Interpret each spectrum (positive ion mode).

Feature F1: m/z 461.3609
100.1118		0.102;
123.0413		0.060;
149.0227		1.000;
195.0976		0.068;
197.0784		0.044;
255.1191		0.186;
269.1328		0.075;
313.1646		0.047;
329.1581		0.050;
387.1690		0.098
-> Likely formula C29H48O4 ([M+H]+, ion C29H49O4+). Class: Benzene and substituted derivatives. A better scan would help confirm this. tR 84.7 min.
Fragment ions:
- 149.0227 C8H5O3+
Possible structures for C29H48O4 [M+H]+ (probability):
- 1-O-decyl 2-O-undecyl benzene-1,2-dicarboxylate, CCCCCCCCCCCOC(=O)c1ccccc1C(=O)OCCCCCCCCCC, p=13%
- 2-henicosoxycarbonylbenzoic acid, CCCCCCCCCCCCCCCCCCCCCOC(=O)c1ccccc1C(=O)O, p=8%
- something else, p=79%

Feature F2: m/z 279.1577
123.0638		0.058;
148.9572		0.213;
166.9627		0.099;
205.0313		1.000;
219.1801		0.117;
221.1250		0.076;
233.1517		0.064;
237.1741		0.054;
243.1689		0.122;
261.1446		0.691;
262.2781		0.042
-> Ion formula probably C16H23O4+. Much of the strong signal is not assigned to this ion. tR 85.6 min.

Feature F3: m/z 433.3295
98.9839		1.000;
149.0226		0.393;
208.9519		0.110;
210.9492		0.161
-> Ion formula probably C27H45O4+. Much of the strong signal is not assigned to this ion. tR 85.8 min.

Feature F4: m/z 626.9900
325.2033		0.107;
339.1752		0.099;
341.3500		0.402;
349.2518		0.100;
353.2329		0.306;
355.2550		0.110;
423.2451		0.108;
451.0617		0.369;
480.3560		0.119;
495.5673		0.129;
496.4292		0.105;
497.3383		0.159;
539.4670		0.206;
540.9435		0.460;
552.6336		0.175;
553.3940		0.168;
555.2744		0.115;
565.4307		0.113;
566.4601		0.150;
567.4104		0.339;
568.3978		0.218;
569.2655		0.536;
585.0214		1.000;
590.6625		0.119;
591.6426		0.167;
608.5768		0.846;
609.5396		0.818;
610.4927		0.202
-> Reads as inorganic or metal-containing ion. A better scan would help confirm this. tR 85.3 min.

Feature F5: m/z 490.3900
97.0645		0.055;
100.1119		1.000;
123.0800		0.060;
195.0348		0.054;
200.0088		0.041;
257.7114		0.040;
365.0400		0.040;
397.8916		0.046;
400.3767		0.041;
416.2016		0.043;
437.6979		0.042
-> Candidate ion formulas, none certain: C27H56NO4S+ 0.37. Low-mass fragments fit 123.0800 C8H11O+, 100.1119 C6H14N+, 97.0645 C6H9O+. tR 84.5 min.

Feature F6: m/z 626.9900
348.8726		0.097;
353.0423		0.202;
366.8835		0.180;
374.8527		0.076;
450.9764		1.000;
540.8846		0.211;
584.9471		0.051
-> Reads as inorganic or metal-containing ion. tR 84.2 min.

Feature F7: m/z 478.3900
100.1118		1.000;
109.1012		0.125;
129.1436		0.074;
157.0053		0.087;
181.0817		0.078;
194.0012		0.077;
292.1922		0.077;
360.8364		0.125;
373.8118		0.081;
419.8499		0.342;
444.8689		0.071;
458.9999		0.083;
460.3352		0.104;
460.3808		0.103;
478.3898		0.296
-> Losses from the precursor: H2O to 460.3808. Low-mass fragments fit 109.1012 C8H13+, 100.1118 C6H14N+. tR 84.0 min.

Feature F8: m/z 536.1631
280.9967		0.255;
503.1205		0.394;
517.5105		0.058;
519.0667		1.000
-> Reads as siloxane background ion. A better scan would help confirm this. tR 84.9 min.

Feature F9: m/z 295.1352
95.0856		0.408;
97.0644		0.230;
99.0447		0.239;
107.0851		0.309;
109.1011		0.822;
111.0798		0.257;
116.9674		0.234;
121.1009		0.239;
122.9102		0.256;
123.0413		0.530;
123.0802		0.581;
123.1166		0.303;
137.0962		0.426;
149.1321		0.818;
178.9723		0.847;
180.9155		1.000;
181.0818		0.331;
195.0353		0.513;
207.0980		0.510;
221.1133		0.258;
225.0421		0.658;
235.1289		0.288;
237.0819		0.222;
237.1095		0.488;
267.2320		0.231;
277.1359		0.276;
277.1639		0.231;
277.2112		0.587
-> Reads as siloxane background ion. A better scan would help confirm this. tR 85.4 min.

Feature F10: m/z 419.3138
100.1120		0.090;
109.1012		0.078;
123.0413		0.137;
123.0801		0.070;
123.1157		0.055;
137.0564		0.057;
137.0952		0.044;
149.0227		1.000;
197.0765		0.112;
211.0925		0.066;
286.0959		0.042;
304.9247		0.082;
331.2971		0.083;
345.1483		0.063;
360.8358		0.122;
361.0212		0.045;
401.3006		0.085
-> Tentatively Diisononyl phthalate, CC(C)CCCCCCOC(=O)c1ccccc1C(=O)OCCCCCCC(C)C or a related isomer (C26H42O4, [M+H]+). tR 85.0 min.
Fragment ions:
- 331.2971 C23H39O+
- 149.0227 C8H5O3+
- 137.0952 C9H13O+
- 123.1157 C9H15+
- 123.0801 C8H11O+
- 109.1012 C8H13+
Possible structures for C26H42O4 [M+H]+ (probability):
- Diisononyl phthalate, CC(C)CCCCCCOC(=O)c1ccccc1C(=O)OCCCCCCC(C)C, p=50%
- something else, p=50%

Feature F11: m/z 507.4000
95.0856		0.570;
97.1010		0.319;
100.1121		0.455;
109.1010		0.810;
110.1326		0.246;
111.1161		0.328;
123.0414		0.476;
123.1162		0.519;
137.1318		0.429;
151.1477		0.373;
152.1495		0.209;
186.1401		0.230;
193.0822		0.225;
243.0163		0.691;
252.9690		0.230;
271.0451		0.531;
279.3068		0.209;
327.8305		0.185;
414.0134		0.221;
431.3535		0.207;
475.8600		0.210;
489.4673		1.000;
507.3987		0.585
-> Low-mass fragments fit 151.1477 C11H19+, 137.1318 C10H17+, 123.1162 C9H15+, 111.1161 C8H15+, 109.1010 C8H13+, 100.1121 C6H14N+, 97.1010 C7H13+, 95.0856 C7H11+. tR 83.9 min.

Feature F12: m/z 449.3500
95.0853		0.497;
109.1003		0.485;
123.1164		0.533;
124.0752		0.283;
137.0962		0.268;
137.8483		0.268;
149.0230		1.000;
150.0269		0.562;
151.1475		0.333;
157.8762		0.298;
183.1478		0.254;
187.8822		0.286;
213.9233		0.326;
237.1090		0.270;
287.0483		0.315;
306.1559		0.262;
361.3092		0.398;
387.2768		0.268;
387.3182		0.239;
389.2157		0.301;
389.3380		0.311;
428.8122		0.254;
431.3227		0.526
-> Low-mass fragments fit 151.1475 C11H19+, 137.0962 C9H13O+, 124.0752 C7H10NO+, 123.1164 C9H15+, 109.1003 C8H13+, 95.0853 C7H11+. tR 85.0 min.

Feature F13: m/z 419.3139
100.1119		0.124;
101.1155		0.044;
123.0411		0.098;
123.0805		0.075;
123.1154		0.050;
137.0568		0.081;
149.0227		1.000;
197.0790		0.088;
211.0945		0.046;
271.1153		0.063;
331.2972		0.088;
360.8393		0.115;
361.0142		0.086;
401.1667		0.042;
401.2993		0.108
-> Ion formula probably C26H43O4+. Class: Benzene and substituted derivatives. tR 83.9 min.
Fragment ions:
- 331.2972 C23H39O+
- 149.0227 C8H5O3+
- 123.0805 C8H11O+

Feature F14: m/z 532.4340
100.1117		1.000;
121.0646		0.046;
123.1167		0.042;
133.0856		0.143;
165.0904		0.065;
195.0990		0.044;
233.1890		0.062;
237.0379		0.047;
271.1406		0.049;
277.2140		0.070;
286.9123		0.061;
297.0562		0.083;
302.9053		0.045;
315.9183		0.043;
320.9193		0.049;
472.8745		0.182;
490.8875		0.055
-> Ion formula probably C33H58NO4+. A better scan would help confirm this. tR 84.6 min.
Fragment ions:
- 233.1890 C16H25O+
- 165.0904 C10H13O2+
- 123.1167 C9H15+
- 121.0646 C8H9O+
- 100.1117 C6H14N+

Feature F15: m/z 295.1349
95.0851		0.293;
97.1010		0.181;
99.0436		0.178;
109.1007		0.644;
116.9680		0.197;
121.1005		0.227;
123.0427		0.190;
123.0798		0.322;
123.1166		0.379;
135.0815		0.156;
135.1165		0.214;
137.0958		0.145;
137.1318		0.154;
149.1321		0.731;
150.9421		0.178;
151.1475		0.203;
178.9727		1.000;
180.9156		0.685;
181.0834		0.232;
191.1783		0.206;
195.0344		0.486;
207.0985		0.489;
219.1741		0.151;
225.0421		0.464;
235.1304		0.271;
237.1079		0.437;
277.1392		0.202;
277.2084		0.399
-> Low-mass fragments fit 151.1475 C11H19+, 149.1321 C11H17+, 137.1318 C10H17+, 137.0958 C9H13O+, 135.1165 C10H15+, 123.1166 C9H15+, 123.0798 C8H11O+, 121.1005 C9H13+, 109.1007 C8H13+, 99.0436 C5H7O2+, 97.1010 C7H13+, 95.0851 C7H11+. tR 84.4 min.

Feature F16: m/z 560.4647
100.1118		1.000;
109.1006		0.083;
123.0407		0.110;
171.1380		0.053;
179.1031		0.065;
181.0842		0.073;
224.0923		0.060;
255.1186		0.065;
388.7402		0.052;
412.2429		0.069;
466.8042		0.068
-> Composition C35H62NO4+; not identified further. A better scan would help confirm this. tR 84.4 min.
Fragment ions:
- 171.1380 C10H19O2+
- 109.1006 C8H13+
- 100.1118 C6H14N+

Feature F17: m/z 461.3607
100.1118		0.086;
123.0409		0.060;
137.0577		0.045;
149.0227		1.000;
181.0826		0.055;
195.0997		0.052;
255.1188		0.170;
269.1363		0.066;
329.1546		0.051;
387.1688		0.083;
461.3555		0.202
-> Likely formula C29H48O4 ([M+H]+, ion C29H49O4+). A better scan would help confirm this. tR 85.8 min.
Fragment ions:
- 149.0227 C8H5O3+
Possible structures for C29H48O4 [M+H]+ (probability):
- 1-O-decyl 2-O-undecyl benzene-1,2-dicarboxylate, CCCCCCCCCCCOC(=O)c1ccccc1C(=O)OCCCCCCCCCC, p=13%
- 2-henicosoxycarbonylbenzoic acid, CCCCCCCCCCCCCCCCCCCCCOC(=O)c1ccccc1C(=O)O, p=8%
- something else, p=79%

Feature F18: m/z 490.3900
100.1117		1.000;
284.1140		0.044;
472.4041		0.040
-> Ion formula probably C27H56NO4S+. tR 85.6 min.
Fragment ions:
- 100.1117 C6H14N+

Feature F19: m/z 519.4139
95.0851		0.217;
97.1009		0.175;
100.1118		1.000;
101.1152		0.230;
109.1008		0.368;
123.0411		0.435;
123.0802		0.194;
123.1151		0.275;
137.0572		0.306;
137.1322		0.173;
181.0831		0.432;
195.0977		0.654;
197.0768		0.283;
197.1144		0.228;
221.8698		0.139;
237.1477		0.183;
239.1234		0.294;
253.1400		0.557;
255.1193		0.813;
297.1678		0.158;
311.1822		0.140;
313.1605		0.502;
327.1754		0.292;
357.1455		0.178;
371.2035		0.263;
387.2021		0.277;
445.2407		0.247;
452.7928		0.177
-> Low-mass fragments fit 137.1322 C10H17+, 123.0802 C8H11O+, 109.1008 C8H13+, 100.1118 C6H14N+, 97.1009 C7H13+, 95.0851 C7H11+. tR 85.4 min.

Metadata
Organism or sample type: Mus musculus
Acquired on: LTQ Orbitrap Velos
Sample metadata: treatment: mock infection (PBS); time: 4 days; method: lipidomics LC-MS/MS positive mode, LTQ Orbitrap Velos; material: lung
Title: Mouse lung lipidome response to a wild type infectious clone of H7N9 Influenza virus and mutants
Tags: omics, lipidomics, H7N9
Repository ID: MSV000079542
